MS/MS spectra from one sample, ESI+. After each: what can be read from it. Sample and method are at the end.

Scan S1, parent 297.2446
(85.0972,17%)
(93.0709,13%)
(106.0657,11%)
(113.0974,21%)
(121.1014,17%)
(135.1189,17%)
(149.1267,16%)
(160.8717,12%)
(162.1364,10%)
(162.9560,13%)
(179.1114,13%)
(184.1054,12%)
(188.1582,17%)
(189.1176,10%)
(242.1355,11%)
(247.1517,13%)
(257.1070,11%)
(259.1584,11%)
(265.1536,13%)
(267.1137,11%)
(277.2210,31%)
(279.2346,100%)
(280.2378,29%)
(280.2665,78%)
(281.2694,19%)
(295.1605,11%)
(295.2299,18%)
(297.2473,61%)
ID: Ion formula probably C18H33O3+. Much of the strong signal is not assigned to this ion. Retention 6.7 min.

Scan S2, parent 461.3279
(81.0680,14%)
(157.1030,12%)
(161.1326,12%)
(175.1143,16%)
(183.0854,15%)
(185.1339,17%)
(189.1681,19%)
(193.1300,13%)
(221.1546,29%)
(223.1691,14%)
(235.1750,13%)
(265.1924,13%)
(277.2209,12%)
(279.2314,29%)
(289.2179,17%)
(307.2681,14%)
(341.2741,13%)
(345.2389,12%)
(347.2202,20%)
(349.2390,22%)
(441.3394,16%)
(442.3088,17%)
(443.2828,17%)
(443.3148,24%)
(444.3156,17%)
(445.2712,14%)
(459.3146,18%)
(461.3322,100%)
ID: Ion formula probably C28H45O5+. Retention 6.7 min.

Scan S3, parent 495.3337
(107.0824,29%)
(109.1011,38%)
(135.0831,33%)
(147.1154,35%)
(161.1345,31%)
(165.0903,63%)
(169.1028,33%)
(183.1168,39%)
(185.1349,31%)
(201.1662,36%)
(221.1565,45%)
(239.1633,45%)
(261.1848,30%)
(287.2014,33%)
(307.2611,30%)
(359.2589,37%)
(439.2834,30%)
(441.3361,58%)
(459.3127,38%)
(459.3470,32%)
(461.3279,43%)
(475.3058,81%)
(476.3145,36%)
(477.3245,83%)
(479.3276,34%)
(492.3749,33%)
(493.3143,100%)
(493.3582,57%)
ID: Mass differences fit H2O to 477.3245, 2 H2O to 459.3127. Fragments with one fitting formula: 169.1028 C13H13+. Retention 6.7 min.

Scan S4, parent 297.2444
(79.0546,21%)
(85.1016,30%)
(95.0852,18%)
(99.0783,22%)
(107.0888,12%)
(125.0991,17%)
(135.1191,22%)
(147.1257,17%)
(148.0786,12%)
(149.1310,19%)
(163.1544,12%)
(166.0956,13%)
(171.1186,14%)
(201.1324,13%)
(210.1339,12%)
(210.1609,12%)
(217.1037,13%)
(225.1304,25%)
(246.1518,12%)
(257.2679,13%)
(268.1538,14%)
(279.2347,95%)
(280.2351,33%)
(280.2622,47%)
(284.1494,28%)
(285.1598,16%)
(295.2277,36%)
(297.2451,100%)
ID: Ion formula probably C18H33O3+. Much of the strong signal is not assigned to this ion. Retention 6.7 min.

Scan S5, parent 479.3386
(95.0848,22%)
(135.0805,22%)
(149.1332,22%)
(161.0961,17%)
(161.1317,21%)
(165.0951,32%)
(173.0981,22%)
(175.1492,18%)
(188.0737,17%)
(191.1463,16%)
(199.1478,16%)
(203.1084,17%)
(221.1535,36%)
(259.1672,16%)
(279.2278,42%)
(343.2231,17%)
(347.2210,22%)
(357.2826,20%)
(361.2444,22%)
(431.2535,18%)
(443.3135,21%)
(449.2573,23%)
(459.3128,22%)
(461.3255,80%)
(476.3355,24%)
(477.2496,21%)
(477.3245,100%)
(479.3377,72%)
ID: Ion formula probably C28H47O6+. Retention 6.7 min.

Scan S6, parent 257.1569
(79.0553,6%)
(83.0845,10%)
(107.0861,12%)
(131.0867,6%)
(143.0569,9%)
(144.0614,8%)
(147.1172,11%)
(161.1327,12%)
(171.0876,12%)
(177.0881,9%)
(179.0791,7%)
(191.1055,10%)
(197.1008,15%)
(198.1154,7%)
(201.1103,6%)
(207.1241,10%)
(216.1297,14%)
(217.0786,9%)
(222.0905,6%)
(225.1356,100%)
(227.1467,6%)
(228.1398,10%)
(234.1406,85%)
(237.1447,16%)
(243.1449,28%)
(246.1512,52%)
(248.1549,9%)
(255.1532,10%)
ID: Fragments with one fitting formula: 131.0867 C10H11+, 83.0845 C6H11+, 79.0553 C6H7+. Retention 6.7 min.

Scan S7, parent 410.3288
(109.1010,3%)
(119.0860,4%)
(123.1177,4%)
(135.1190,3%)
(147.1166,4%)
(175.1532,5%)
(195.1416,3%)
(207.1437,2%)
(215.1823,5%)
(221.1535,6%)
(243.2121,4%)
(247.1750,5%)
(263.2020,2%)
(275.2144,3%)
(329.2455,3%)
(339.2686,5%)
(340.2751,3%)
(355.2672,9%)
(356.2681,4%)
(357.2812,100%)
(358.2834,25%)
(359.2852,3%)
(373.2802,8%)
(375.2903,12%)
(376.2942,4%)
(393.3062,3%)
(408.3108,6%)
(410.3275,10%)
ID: Likely ChenoDeoxyCholic acid, CC(CCC(=O)O)C1CCC2C3C(O)CC4CC(O)CCC4(C)C3CCC12C or a close isomer (C24H40O4, [M+NH4]+). Class: Steroids and steroid derivatives. Estimated probability 0.84. Retention 6.8 min.
Candidates for C24H40O4 [M+NH4]+, with the chance of each: 0.30 Deoxycholic acid, CC(CCC(=O)O)C1CCC2C3CCC4CC(O)CCC4(C)C3CC(O)C12C; 0.09 ChenoDeoxyCholic acid, CC(CCC(=O)O)C1CCC2C3C(O)CC4CC(O)CCC4(C)C3CCC12C; 0.09 Hyodeoxycholic acid, CC(CCC(=O)O)C1CCC2C3CC(O)C4CC(O)CCC4(C)C3CCC12C; 0.05 CC(CCC(=O)O)C1CCC2C3CCC4CC(O)CCC4(C)C3C(O)CC12C; 0.47 none of these
Peaks: 410.3275 = C24H44NO4+ precursor; 375.2903 = C24H39O3+ (loss of H2O + NH3); 357.2812 = C24H37O2+ (loss of 2 H2O + NH3); 339.2686 = C24H35O+ (loss of H9NO3); 221.1535 = C14H21O2+ (loss of C10H23NO2); 215.1823 = C16H23+ (loss of C8H21NO4); 147.1166 = C11H15+

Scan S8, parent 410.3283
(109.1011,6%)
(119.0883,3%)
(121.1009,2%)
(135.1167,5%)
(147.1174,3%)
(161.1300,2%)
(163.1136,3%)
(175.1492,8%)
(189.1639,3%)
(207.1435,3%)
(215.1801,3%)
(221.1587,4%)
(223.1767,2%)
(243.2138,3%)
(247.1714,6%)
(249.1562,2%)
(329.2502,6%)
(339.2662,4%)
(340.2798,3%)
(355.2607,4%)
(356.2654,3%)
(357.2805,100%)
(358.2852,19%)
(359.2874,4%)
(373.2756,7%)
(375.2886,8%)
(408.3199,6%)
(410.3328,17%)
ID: Likely ChenoDeoxyCholic acid, CC(CCC(=O)O)C1CCC2C3C(O)CC4CC(O)CCC4(C)C3CCC12C or a close isomer (C24H40O4, [M+NH4]+). Estimated probability 0.83. Retention 6.8 min.
Candidates for C24H40O4 [M+NH4]+, with the chance of each: 0.30 Deoxycholic acid, CC(CCC(=O)O)C1CCC2C3CCC4CC(O)CCC4(C)C3CC(O)C12C; 0.09 ChenoDeoxyCholic acid, CC(CCC(=O)O)C1CCC2C3C(O)CC4CC(O)CCC4(C)C3CCC12C; 0.09 Hyodeoxycholic acid, CC(CCC(=O)O)C1CCC2C3CC(O)C4CC(O)CCC4(C)C3CCC12C; 0.05 CC(CCC(=O)O)C1CCC2C3CCC4CC(O)CCC4(C)C3C(O)CC12C; 0.47 none of these
Peaks: 410.3328 = C24H44NO4+ precursor; 375.2886 = C24H39O3+ (loss of H2O + NH3); 357.2805 = C24H37O2+ (loss of 2 H2O + NH3); 329.2502 = C22H33O2+ (loss of C2H11NO2); 175.1492 = C13H19+; 135.1167 = C10H15+; 109.1011 = C8H13+

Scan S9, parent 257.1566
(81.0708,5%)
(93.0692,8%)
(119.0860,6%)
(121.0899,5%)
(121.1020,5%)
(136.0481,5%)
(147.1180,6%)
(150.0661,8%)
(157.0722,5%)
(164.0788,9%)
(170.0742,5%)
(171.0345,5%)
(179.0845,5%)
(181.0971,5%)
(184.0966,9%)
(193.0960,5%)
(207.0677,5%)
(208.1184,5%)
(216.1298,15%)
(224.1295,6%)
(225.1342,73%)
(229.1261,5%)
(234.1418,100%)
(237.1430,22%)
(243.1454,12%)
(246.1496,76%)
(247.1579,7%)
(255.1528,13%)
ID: Fragments with one fitting formula: 147.1180 C11H15+, 121.1020 C9H13+, 81.0708 C6H9+. Retention 6.8 min.

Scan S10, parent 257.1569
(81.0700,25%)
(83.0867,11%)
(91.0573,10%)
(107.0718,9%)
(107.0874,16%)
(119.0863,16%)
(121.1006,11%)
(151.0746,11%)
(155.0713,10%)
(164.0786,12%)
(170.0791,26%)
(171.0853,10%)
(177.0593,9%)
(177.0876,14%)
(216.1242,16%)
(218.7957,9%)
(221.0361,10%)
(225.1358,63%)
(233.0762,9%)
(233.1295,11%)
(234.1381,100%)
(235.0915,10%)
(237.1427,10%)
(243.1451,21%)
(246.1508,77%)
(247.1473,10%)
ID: Fragments with one fitting formula: 119.0863 C9H11+, 107.0874 C8H11+, 83.0867 C6H11+. Retention 6.9 min.

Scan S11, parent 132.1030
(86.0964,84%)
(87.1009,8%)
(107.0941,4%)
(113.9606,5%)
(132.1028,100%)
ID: [M+H]+ of C6H13NO2; a weak lead is Leucine, CC(C)CC(N)C(=O)O or something close to it. Class: Carboxylic acids and derivatives. Estimated probability 0.61. Retention 6.9 min.
Candidates for C6H13NO2 [M+H]+, with the chance of each: 0.61 Leucine, CC(C)CC(N)C(=O)O; 0.07 Isoleucine, CCC(C)C(N)C(=O)O; 0.32 none of these
Peaks: 132.1028 = C6H14NO2+ precursor; 86.0964 = C5H12N+ (loss of CH2O2)

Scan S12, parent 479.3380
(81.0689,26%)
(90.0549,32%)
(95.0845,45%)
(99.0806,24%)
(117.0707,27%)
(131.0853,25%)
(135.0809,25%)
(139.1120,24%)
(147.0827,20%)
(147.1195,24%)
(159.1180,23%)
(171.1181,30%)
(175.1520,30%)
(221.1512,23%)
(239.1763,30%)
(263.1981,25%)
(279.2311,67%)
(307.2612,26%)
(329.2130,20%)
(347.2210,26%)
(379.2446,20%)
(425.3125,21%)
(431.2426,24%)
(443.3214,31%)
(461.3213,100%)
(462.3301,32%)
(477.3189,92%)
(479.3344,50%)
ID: Ion formula probably C28H47O6+. A better scan would help confirm this. Retention 6.9 min.

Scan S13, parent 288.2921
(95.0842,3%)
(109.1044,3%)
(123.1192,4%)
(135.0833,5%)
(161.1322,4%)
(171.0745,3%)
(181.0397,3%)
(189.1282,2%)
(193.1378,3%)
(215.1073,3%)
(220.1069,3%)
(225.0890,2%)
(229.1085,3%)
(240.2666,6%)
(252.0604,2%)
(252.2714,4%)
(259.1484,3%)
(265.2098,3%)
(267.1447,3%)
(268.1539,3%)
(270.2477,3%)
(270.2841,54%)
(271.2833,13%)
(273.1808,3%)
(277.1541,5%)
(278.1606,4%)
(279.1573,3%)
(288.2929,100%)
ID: Ion formula C17H38NO2+; adduct and structure open. A better scan would help confirm this. Retention 6.9 min.

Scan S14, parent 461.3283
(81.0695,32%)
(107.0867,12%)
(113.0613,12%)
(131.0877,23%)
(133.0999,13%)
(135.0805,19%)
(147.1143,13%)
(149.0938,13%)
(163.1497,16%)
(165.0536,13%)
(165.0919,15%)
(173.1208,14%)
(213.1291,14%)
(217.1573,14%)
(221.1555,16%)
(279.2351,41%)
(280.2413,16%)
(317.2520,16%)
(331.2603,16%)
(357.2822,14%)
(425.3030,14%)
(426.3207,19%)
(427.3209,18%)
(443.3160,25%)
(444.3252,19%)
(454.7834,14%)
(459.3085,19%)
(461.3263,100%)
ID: Ion formula probably C28H45O5+. Estimated probability 0.86. Retention 6.9 min.
Peaks: 461.3263 = C28H45O5+ precursor; 443.3160 = C28H43O4+ (loss of H2O); 357.2822 = C24H37O2+ (loss of C4H8O3); 317.2520 = C21H33O2+ (loss of C7H12O3); 279.2351 = C18H31O2+ (loss of C10H14O3); 221.1555 = C14H21O2+; 213.1291 = C15H17O+; 165.0919 = C10H13O2+; 163.1497 = C12H19+; 135.0805 = C9H11O+; 131.0877 = C10H11+; 113.0613 = C6H9O2+; 107.0867 = C8H11+; 81.0695 = C6H9+

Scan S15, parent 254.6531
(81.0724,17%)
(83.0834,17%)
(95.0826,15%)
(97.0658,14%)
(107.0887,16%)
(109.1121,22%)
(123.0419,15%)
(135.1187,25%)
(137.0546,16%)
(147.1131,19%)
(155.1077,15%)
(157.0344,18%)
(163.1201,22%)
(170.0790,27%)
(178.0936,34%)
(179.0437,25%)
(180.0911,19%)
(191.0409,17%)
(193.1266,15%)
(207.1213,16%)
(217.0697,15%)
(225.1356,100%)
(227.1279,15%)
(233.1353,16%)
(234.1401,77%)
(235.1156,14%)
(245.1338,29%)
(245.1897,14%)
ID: Unassigned. Retention 6.9 min.

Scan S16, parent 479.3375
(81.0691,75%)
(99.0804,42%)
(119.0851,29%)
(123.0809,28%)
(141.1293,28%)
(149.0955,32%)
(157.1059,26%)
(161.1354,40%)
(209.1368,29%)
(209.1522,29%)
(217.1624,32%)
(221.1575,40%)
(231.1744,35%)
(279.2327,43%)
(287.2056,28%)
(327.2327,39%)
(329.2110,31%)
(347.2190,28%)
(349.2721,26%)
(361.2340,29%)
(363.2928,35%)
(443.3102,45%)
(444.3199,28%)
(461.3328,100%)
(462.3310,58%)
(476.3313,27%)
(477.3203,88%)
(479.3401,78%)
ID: Ion formula probably C28H47O6+. Retention 6.9 min.

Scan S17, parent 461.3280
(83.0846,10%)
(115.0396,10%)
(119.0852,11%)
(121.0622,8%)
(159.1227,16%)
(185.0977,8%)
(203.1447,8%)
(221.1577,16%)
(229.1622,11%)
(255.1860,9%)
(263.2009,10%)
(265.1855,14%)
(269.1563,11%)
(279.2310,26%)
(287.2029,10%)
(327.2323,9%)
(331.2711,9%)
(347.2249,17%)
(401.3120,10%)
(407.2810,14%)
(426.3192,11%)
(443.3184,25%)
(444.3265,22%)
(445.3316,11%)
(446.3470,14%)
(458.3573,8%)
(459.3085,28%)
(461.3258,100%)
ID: Ion formula probably C28H45O5+. Retention 6.9 min.

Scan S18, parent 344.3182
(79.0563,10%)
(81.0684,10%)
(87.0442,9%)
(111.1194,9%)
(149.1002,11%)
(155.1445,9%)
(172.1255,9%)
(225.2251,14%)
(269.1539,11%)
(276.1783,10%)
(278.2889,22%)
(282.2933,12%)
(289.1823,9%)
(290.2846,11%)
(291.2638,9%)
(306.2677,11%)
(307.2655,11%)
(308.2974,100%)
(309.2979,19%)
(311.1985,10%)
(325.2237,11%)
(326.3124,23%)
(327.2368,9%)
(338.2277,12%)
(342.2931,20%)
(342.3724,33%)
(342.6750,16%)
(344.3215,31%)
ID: Ion formula C20H42NO3+; adduct and structure open. Much of the strong signal is not assigned to this ion. Retention 7.0 min.

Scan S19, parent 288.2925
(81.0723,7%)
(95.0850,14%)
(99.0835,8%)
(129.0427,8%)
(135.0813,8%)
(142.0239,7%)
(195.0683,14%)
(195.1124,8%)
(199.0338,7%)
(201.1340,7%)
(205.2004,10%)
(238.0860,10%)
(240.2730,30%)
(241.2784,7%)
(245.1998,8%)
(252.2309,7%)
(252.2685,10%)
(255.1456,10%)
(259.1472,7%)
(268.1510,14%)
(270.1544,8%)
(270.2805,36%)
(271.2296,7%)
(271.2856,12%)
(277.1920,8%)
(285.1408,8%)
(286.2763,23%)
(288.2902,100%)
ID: Ion formula C17H38NO2+; adduct and structure open. A better scan would help confirm this. Retention 7.0 min.

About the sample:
Species: Mus musculus
MS platform: maXis
Study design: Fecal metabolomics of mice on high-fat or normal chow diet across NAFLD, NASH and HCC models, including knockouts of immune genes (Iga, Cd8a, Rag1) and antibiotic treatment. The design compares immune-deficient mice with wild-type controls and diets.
Preparation in this study: Feces extracted with ethanol-water (9:1), sulfadimethoxine internal standard; reverse-phase C18 LC-MS, ESI positive, maXis Impact HD.
Run details: antibiotics: none; health: obese, CD8KO; strain: C57Bl/6; treatment: high-fat diet; material: feces; genotype: Cd8a knockout; method: reverse phase C18, ESI positive, maXis Impact HD; extract: ethanol-water (9:1); time: 6 months
Study: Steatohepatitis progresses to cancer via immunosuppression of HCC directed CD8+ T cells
